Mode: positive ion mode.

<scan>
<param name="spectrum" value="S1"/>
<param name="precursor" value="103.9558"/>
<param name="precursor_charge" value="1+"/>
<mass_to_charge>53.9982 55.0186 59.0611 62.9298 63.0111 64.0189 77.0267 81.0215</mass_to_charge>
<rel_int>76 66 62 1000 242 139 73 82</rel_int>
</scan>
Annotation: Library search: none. No confident formula. Observed at 4.1 min.

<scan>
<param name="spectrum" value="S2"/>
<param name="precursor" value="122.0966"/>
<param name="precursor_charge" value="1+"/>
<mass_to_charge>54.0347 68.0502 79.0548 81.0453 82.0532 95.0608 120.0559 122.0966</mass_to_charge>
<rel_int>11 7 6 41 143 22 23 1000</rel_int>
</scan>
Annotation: Best ion formula, uncertain: C8H12N+. Observed at 4.1 min.

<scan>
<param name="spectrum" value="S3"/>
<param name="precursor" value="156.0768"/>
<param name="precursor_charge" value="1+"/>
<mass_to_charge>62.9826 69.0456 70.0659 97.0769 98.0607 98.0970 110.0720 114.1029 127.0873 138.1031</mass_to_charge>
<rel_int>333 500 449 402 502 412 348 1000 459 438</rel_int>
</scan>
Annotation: Ion C6H10N3O2+, likely [M+H]+ of C6H9N3O2; structure open. Observed at 4.2 min.

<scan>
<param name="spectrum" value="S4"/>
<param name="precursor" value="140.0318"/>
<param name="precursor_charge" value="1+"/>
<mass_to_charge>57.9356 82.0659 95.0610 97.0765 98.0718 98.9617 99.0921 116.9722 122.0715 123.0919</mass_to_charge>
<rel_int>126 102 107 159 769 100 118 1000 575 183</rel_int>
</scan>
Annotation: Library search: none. No confident formula. Observed at 4.2 min.

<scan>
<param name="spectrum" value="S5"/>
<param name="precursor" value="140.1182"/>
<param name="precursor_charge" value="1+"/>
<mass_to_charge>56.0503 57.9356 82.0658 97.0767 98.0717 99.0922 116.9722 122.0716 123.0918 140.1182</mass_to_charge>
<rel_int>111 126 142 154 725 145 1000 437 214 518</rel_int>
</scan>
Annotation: The ion is C7H14N3+. Observed at 4.5 min.

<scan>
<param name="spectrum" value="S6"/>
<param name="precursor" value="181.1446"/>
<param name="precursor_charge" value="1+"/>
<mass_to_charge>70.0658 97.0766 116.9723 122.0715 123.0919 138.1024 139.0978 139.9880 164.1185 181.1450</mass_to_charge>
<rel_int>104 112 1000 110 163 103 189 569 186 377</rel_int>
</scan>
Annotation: The ion is C9H17N4+. Another ion of the same compound would help confirm this. Observed at 4.6 min.

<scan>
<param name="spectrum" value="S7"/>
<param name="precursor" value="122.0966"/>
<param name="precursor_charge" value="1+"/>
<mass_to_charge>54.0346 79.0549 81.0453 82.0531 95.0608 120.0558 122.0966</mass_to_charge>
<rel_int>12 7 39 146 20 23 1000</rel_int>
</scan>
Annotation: Best ion formula, uncertain: C8H12N+. Observed at 4.7 min.

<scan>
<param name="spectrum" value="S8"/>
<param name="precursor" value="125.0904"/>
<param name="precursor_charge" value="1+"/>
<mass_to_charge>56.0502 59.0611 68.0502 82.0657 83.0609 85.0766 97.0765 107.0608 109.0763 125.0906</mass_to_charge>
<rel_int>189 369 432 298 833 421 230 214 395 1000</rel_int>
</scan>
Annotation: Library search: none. No confident formula. Observed at 4.7 min.

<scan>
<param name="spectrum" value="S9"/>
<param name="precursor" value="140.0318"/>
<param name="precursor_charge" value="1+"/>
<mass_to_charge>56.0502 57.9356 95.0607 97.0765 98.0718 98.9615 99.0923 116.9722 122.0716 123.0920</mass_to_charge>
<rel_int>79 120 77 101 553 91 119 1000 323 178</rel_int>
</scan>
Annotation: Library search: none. No confident formula. Fragments with one fitting formula: 56.0502 C3H6N+. Observed at 4.8 min.

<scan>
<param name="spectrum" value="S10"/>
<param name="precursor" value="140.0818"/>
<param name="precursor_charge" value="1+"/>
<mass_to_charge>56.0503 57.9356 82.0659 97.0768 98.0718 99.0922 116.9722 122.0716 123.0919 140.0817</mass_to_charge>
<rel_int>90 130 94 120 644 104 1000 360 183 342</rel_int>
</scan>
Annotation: Ion C6H10N3O+, likely [M+H]+ of C6H9N3O; structure open. Observed at 4.9 min.

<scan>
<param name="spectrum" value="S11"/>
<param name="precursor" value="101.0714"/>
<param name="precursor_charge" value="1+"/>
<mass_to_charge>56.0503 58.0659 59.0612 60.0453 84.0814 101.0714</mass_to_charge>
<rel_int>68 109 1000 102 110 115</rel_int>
<assignment>"C3H6N+" "C3H8N+" "C2H7N2+" "C2H6NO+" "" "C4H9N2O+ precursor"</assignment>
</scan>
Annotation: Ion C4H9N2O+, likely [M+H]+ of C4H8N2O; structure open. (p = 0.81). Observed at 5.0 min.

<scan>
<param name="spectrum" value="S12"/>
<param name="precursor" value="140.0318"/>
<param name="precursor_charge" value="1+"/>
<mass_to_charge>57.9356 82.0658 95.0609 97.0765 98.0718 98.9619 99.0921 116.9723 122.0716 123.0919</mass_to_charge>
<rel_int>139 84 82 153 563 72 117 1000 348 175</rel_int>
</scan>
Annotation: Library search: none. No confident formula. Observed at 5.3 min.

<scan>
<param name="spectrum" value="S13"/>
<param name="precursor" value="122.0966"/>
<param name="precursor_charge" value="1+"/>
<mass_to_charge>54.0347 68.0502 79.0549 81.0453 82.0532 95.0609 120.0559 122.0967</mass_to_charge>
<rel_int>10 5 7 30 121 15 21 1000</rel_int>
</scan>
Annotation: Best ion formula, uncertain: C8H12N+. Observed at 5.5 min.

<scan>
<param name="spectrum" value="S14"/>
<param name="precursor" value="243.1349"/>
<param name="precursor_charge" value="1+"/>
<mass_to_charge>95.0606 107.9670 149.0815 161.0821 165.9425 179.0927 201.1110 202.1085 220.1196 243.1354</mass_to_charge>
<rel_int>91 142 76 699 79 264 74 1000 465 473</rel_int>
<assignment>"C5H7N2+" "" "" "C8H9N4+" "" "" "" "C10H12N5+" "" "C12H15N6+ precursor"</assignment>
</scan>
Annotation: Best ion formula, uncertain: C12H15N6+. Another ion of the same compound would help confirm this. (p = 0.84). Observed at 5.5 min.

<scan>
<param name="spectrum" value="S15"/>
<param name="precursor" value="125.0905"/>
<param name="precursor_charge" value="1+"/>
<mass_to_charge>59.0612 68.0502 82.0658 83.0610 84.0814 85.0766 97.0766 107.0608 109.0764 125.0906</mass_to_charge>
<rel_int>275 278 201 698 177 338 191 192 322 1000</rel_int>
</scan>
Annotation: Ion C6H10N3+, likely [M+H]+ of C6H9N3; structure open. The selected precursor is its M+1 isotope peak. (p = 0.70). Observed at 5.5 min.

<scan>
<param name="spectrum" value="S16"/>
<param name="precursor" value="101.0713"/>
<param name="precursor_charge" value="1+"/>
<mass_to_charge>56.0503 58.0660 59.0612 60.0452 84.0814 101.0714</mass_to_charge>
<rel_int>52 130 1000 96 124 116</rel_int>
<assignment>"C3H6N+" "C3H8N+" "C2H7N2+" "C2H6NO+" "" "C4H9N2O+ precursor"</assignment>
</scan>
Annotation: Ion C4H9N2O+, likely [M+H]+ of C4H8N2O; structure open. (p = 0.81). Observed at 5.6 min.

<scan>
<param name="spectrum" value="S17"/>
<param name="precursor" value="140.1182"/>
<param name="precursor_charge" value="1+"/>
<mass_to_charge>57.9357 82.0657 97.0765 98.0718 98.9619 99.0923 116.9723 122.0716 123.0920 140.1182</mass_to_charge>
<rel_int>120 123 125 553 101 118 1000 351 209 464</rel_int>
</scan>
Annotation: The ion is C7H14N3+. Observed at 5.6 min.

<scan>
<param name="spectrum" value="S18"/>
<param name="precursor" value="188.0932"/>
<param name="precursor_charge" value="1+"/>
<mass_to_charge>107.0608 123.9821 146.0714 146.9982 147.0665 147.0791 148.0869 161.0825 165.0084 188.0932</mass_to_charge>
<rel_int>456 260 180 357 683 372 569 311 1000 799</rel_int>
<assignment>"C6H7N2+" "" "C8H8N3+" "" "C7H7N4+" "C8H9N3+•" "C8H10N3+" "C8H9N4+" "" "C9H10N5+ precursor"</assignment>
</scan>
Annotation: The ion is C9H10N5+. This scan alone may not settle the call. (p = 0.96). Observed at 5.7 min.

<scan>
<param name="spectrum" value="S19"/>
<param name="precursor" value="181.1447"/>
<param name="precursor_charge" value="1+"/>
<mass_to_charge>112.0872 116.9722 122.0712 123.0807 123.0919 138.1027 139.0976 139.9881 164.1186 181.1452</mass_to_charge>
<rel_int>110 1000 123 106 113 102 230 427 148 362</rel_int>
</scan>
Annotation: The ion is C9H17N4+. Another ion of the same compound would help confirm this. Much of the strong signal is not assigned to this ion. Observed at 5.7 min.

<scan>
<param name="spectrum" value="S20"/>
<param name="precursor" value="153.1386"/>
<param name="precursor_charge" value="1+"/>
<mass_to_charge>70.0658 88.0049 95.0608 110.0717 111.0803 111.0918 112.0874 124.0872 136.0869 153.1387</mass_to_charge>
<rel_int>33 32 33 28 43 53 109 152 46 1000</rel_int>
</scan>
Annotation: Best ion formula, uncertain: C9H17N2+. Observed at 5.8 min.

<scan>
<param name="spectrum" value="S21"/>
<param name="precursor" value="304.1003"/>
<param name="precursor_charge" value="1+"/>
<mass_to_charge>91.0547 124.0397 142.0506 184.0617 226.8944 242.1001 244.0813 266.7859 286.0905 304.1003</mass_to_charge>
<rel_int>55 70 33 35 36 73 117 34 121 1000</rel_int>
<assignment>"C7H7+" "C6H6NO2+" "C6H8NO3+" "C8H10NO4+" "" "C9H17NNaO5+" "" "" "C10H17NNaO7+" "C10H19NNaO8+ precursor"</assignment>
</scan>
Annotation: Best ion formula, uncertain: C10H19NNaO8+. (p = 0.61). Observed at 5.8 min.

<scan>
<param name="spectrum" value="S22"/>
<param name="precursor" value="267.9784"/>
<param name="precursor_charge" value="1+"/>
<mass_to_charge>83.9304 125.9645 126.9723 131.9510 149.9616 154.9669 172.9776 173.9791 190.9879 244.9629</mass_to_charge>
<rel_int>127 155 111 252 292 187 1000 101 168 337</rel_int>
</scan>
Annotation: Reads as inorganic or metal-containing ion. (p = 0.80). Observed at 5.9 min.

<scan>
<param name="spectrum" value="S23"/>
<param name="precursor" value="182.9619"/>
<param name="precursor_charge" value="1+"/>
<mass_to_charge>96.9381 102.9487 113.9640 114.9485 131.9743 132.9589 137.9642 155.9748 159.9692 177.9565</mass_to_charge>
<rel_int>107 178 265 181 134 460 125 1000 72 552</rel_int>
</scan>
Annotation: Reads as inorganic or metal-containing ion. (p = 0.80). Observed at 5.9 min.

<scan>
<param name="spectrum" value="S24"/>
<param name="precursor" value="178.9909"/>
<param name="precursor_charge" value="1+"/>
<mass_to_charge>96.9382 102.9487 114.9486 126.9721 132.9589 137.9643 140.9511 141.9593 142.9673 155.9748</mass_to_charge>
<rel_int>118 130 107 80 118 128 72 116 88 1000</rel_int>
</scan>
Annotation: Reads as inorganic or metal-containing ion. (p = 0.80). Observed at 5.9 min.

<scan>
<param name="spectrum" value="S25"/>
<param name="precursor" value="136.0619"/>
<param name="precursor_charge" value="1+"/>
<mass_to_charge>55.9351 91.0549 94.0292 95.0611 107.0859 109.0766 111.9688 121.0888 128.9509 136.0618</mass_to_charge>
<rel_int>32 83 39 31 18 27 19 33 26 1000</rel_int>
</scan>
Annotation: Best ion formula, uncertain: C5H6N5+. Observed at 5.9 min.

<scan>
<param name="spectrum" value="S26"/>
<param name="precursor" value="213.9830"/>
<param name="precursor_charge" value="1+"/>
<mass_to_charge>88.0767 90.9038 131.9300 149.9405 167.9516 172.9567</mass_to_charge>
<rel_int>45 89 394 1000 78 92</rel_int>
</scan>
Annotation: Reads as inorganic or metal-containing ion. (p = 0.80). Observed at 5.9 min.

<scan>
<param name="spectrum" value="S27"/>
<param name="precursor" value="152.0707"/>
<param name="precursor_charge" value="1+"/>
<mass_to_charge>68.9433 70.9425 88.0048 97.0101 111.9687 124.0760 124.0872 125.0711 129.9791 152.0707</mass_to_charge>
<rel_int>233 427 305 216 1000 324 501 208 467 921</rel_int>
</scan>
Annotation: Ion C8H10NO2+, likely [M+H]+ of C8H9NO2; structure open. Much of the strong signal is not assigned to this ion. Observed at 5.9 min.

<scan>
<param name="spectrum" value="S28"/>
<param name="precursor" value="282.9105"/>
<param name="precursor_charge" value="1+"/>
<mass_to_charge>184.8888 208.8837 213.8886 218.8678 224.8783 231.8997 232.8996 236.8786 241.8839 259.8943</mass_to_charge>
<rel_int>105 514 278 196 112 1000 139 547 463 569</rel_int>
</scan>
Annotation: Reads as inorganic or metal-containing ion. (p = 0.80). Observed at 5.9 min.

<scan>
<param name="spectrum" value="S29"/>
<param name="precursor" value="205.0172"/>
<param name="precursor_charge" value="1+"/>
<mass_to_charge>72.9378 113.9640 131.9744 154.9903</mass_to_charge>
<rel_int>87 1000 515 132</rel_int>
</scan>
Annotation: Reads as inorganic or metal-containing ion. (p = 0.80). Observed at 5.9 min.

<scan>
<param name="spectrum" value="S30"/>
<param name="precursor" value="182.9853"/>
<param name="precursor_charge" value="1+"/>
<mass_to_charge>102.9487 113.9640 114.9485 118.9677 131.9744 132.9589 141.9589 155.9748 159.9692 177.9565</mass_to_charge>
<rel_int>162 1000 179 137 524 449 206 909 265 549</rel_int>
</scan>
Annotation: Reads as inorganic or metal-containing ion. (p = 0.80). Observed at 5.9 min.

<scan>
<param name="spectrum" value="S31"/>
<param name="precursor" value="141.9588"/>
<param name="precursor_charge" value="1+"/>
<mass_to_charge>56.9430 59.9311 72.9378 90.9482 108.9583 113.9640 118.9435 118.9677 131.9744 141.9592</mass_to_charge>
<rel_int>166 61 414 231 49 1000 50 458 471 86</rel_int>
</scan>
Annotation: Reads as inorganic or metal-containing ion. (p = 0.80). Observed at 5.9 min.

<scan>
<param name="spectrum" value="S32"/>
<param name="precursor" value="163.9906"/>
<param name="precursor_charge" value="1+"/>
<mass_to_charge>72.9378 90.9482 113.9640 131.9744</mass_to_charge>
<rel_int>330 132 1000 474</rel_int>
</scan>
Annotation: Reads as inorganic or metal-containing ion. (p = 0.80). Observed at 6.0 min.

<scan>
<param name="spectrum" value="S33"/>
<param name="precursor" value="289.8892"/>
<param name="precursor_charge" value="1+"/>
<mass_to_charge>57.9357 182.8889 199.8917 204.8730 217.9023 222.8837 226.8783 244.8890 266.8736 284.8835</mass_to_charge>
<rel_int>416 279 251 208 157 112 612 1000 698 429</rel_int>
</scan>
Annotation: Reads as inorganic or metal-containing ion. (p = 0.80). Observed at 6.0 min.

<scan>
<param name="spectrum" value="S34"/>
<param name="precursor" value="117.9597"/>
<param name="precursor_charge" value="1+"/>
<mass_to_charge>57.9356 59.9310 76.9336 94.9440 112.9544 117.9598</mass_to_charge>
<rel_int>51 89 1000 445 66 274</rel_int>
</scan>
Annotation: Reads as inorganic or metal-containing ion. (p = 0.80). Observed at 6.0 min.

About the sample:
MS platform: Q Exactive
Run type: blank
Method: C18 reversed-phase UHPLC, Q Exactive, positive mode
Dataset: Lab Serum Samples - No Phree Kit 020520
Accession: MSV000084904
